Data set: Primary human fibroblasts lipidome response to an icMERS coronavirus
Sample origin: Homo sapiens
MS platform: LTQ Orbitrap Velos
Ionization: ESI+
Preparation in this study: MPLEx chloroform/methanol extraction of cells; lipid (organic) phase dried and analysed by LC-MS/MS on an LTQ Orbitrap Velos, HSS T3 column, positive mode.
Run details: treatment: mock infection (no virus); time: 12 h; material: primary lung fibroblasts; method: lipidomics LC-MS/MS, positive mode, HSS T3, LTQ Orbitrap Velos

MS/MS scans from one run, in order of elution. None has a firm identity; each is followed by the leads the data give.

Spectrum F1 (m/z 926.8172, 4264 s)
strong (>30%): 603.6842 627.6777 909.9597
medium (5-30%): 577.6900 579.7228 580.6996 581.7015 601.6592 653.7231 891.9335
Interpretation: Best ion formula, uncertain: C59H108NO6+.

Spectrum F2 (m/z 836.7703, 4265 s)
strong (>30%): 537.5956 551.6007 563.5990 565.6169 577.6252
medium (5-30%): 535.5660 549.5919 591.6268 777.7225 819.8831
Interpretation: Ion formula C52H102NO6+; adduct and structure open. A better scan would help confirm this. Estimated probability 0.98.
Annotated peaks: 537.5956 C37H77O+

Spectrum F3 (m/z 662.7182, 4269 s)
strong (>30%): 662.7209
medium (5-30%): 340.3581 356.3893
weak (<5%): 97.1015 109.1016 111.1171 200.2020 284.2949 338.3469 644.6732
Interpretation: Best ion formula, uncertain: C45H92NO+. Estimated probability 0.67.
Annotated peaks: 662.7209 C45H92NO+ precursor | 356.3893 C23H50NO+ | 340.3581 C22H46NO+ | 284.2949 C18H38NO+ | 200.2020 C12H26NO+ | 111.1171 C8H15+ | 109.1016 C8H13+ | 97.1015 C7H13+
Structure candidates for C45H91NO [M+H]+, most likely first: CCCCCCCCCCCCCCCCCCCCCCCNC(=O)CCCCCCCCCCCCCCCCCCCCC (in silico) (0.17) | something else (0.83)

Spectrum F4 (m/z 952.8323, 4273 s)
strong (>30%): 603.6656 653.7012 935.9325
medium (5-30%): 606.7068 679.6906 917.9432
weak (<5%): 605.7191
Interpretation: Best ion formula, uncertain: C61H110NO6+. Much of the strong signal is not assigned to this ion.

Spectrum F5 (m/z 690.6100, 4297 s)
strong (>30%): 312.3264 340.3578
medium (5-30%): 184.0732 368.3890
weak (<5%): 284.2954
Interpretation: Best ion formula, uncertain: C47H78NO2+. What was isolated is the M+2 isotope of that ion. Estimated probability 0.52.

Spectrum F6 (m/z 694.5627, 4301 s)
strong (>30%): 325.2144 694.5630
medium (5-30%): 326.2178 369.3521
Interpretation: A weak lead: CE 20:5, C47H74O2, [M+Na]+. What was isolated is the M+1 isotope of that ion. Estimated probability 0.52.

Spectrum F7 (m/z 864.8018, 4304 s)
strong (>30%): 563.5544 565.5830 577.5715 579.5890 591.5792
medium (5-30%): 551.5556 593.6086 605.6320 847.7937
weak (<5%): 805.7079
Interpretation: Ion formula C54H106NO6+; adduct and structure open. A better scan would help confirm this.

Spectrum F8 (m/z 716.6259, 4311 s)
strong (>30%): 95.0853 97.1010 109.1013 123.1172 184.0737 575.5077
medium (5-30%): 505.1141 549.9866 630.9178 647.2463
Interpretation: By mass alone: 123.1172 C9H15+, 109.1013 C8H13+, 97.1010 C7H13+, 95.0853 C7H11+.

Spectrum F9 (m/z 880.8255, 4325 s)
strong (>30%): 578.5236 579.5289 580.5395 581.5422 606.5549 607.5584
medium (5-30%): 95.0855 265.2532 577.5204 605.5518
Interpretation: Ion formula C55H108NO6+; adduct and structure open. What was isolated is the M+2 isotope of that ion.

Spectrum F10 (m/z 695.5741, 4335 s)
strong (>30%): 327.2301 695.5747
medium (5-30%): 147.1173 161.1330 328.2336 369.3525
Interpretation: Likely the lipid CE 20:4 (C47H76O2, [M+Na]+). Estimated probability 0.79.
Annotated peaks: 695.5747 C47H76NaO2+ precursor | 369.3525 C27H45+ | 327.2301 C20H32NaO2+ | 161.1330 C12H17+ | 147.1173 C11H15+

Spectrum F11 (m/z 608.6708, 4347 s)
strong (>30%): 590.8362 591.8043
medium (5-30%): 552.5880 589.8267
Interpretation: Best ion formula, uncertain: C41H86NO+. A better scan would help confirm this.

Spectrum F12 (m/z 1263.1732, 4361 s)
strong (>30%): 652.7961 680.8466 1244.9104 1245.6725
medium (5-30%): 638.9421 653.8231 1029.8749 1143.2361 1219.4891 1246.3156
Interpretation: Best ion formula, uncertain: C86H152NO4+. Another ion of the same compound would help confirm this. Much of the strong signal is not assigned to this ion.

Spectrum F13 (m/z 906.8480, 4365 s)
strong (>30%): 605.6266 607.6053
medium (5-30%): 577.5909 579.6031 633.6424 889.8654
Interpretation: Ion C57H112NO6+, likely [M+NH4]+ of C57H108O6; structure open. Estimated probability 0.78.
Annotated peaks: 607.6053 C40H79O3+ | 605.6266 C41H81O2+ | 577.5909 C39H77O2+

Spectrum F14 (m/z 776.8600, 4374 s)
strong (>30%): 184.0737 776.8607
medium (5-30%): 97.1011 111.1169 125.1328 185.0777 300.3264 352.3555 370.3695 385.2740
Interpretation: By mass alone: 125.1328 C9H17+, 111.1169 C8H15+, 97.1011 C7H13+.

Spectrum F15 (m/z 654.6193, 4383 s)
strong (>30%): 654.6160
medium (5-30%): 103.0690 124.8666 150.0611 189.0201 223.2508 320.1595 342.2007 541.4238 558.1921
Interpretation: Best ion formula, uncertain: C44H80NO2+. A better scan would help confirm this.

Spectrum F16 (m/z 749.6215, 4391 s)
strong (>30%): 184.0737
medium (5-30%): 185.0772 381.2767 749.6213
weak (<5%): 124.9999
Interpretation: Tentative formulas, best first: C41H86N2O7P+, score 0.17.

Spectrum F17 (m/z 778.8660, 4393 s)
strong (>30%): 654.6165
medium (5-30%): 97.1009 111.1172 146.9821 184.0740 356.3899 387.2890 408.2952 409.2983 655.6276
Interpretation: By mass alone: 111.1172 C8H15+, 97.1009 C7H13+.

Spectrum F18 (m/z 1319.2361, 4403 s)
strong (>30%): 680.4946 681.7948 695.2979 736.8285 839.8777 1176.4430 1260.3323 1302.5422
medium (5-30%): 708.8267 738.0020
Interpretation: Best ion formula, uncertain: C90H160NO4+. Another ion of the same compound would help confirm this. Much of the strong signal is not assigned to this ion.

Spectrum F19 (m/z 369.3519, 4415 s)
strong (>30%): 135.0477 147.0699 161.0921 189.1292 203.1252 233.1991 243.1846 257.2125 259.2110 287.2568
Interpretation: Ion formula C27H45+; adduct and structure open. A better scan would help confirm this. Much of the strong signal is not assigned to this ion.

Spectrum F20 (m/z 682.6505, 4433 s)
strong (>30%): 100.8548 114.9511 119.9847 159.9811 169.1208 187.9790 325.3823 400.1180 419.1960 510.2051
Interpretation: Best ion formula, uncertain: C46H84NO2+. A better scan would help confirm this.

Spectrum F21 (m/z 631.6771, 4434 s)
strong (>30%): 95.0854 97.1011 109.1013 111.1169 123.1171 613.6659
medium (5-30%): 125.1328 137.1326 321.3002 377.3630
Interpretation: Ion C44H87O+, likely [M+H]+ of C44H86O; structure open. Estimated probability 0.80.
Annotated peaks: 613.6659 C44H85+ | 137.1326 C10H17+ | 125.1328 C9H17+ | 123.1171 C9H15+ | 111.1169 C8H15+ | 109.1013 C8H13+ | 97.1011 C7H13+ | 95.0854 C7H11+
Structure candidates for C44H86O [M+H]+, most likely first: CCCCCCCCC=CCCCCCCCCCCCCC(O)CCCCCCCCCCCC=CCCCCCCCC (in silico) (0.08) | CCCCCCCCC=CCCCCCCCCCCCCCC(=O)CCCCCCCCCCCCCCCCCCCC (in silico) (0.03) | something else (0.89)

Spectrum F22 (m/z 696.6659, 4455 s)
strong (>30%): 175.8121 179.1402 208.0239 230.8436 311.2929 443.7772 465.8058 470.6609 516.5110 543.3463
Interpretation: Best ion formula, uncertain: C47H86NO2+. A better scan would help confirm this.

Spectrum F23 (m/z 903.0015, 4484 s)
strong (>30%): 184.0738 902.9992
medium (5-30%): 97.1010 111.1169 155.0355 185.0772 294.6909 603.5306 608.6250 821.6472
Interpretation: By mass alone: 111.1169 C8H15+, 97.1010 C7H13+.

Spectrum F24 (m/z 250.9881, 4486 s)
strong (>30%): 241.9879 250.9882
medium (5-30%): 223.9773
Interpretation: Reads as inorganic or metal-containing ion. A better scan would help confirm this. Estimated probability 0.78.

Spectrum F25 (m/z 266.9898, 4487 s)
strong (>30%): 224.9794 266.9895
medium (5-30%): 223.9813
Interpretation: Reads as inorganic or metal-containing ion. Estimated probability 0.80.

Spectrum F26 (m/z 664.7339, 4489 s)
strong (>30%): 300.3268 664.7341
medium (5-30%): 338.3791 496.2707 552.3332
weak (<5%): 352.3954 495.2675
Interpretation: Reads as inorganic or metal-containing ion. A better scan would help confirm this. Estimated probability 0.78.

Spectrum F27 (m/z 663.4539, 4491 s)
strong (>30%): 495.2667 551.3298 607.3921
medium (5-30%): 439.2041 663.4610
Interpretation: Likely Tris(2,4-di-tert-butylphenyl)phosphate, CC(C)(C)c1ccc(OP(=O)(Oc2ccc(C(C)(C)C)cc2C(C)(C)C)Oc2ccc(C(C)(C)C)cc2C(C)(C)C)c(C(C)(C)C)c1 (C42H63O4P, [M+H]+). Estimated probability 0.80.
Annotated peaks: 663.4610 C42H64O4P+ precursor | 607.3921 C38H56O4P+ | 551.3298 C34H48O4P+ | 495.2667 C30H40O4P+ | 439.2041 C26H32O4P+
Structure candidates for C42H63O4P [M+H]+, most likely first: Tris(2,4-di-tert-butylphenyl)phosphate, CC(C)(C)c1ccc(OP(=O)(Oc2ccc(C(C)(C)C)cc2C(C)(C)C)Oc2ccc(C(C)(C)C)cc2C(C)(C)C)c(C(C)(C)C)c1 (0.80) | tris(3,5-ditert-butylphenyl) phosphate, CC(C)(C)c1cc(OP(=O)(Oc2cc(C(C)(C)C)cc(C(C)(C)C)c2)Oc2cc(C(C)(C)C)cc(C(C)(C)C)c2)cc(C(C)(C)C)c1 (0.04) | something else (0.16)

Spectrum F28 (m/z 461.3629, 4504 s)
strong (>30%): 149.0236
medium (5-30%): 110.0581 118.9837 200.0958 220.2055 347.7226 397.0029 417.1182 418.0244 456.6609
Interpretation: Best ion formula, uncertain: C29H49O4+. Estimated probability 0.56.
Annotated peaks: 149.0236 C8H5O3+
Structure candidates for C29H48O4 [M+H]+, most likely first: 1-O-decyl 2-O-undecyl benzene-1,2-dicarboxylate, CCCCCCCCCCCOC(=O)c1ccccc1C(=O)OCCCCCCCCCC (0.16) | 1-O-decyl 2-O-(9-methyldecyl) benzene-1,2-dicarboxylate, CCCCCCCCCCOC(=O)c1ccccc1C(=O)OCCCCCCCCC(C)C (0.05) | 1-O-hexadecyl 2-O-(3-methylbutyl) benzene-1,2-dicarboxylate, CCCCCCCCCCCCCCCCOC(=O)c1ccccc1C(=O)OCCC(C)C (0.04) | something else (0.75)

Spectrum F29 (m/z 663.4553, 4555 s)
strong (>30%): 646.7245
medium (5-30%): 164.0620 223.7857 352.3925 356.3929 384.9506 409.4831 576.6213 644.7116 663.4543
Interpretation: Ion formula C42H64O4P+; adduct and structure open. A better scan would help confirm this.

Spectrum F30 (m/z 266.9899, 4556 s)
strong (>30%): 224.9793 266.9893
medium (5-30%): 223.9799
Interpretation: Reads as inorganic or metal-containing ion. Estimated probability 0.80.

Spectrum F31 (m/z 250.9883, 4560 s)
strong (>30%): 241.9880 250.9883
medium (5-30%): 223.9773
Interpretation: Reads as inorganic or metal-containing ion. Estimated probability 0.80.

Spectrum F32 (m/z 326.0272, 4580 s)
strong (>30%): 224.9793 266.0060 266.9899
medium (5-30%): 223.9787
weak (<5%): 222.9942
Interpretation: Tentative formulas, best first: C12H12N3O4S2+, score 0.81. If right, neutral C12H11N3O4S2, [M+H]+. If C12H12N3O4S2+: fragments: 266.9899 C10H7N2O3S2+, 266.0060 C10H8N3O2S2+, 224.9793 C8H5N2O2S2+, 223.9787 C4H6N3O4S2+. Precursor loses C2H4O2 to 266.0060.

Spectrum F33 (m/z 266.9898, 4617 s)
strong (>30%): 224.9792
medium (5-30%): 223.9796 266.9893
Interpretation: Reads as inorganic or metal-containing ion. Estimated probability 0.80.

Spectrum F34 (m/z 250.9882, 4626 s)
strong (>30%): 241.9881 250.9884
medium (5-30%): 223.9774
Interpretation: Reads as inorganic or metal-containing ion. A better scan would help confirm this. Estimated probability 0.78.
